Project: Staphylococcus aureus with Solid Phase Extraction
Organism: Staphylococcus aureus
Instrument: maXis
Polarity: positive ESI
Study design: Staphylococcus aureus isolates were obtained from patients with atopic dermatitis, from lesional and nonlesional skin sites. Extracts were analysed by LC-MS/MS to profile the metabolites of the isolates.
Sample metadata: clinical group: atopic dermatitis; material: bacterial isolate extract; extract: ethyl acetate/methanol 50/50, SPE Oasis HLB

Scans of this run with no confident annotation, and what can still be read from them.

{"spectrum": "F1", "pepmass": 1100.5767, "rt_seconds": 203, "peaks": [[183.1505,14.0,"C10H19N2O+"],[221.1115,8.0],[230.1119,33.4],[240.1687,11.7],[245.1241,7.3],[252.1335,9.9],[253.1403,7.4],[337.2233,19.7],[338.2302,16.0],[365.2175,39.3],[366.2425,7.6],[367.0759,7.1],[378.6971,8.3],[399.1964,11.1],[440.2244,7.1],[441.2392,8.9],[484.2682,8.3],[507.2411,9.3],[572.3401,7.6],[581.3458,8.3],[594.3297,65.6],[595.3245,26.8],[596.3088,7.8],[609.3406,8.3],[838.4437,29.2],[839.4462,10.8],[871.4650,18.3],[1100.5771,100.0,"C55H78N11O13+ precursor"]]}
Assignment: Tentative composition C55H78N11O13+.
Chance of each structure for C55H77N11O13 [M+H]+: 0.21 CCC(C)C(NC(=O)C1CCCN1C(=O)CNC(=O)C1CCCN1C(=O)C(Cc1ccccc1)NC(=O)C1CCCN1C(=O)C(Cc1ccc(O)cc1)NC(=O)C(N)C(C)C)C(=O)N1CCCC1C(=O)NC(CC(N)=O)C(=O)O; 0.79 something else

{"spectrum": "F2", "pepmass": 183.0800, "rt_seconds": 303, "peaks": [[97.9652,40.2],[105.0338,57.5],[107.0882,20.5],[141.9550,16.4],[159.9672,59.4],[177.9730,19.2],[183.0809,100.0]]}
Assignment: C13H10O, seen as [M+H]+; assigned to Benzophenone, O=C(c1ccccc1)c1ccccc1.

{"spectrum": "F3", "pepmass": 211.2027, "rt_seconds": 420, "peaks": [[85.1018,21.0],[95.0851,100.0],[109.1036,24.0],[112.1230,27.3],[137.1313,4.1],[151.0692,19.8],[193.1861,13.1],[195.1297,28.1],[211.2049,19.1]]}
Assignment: Formula candidates: C14H27O+ (score 0.23, explains 54%). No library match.
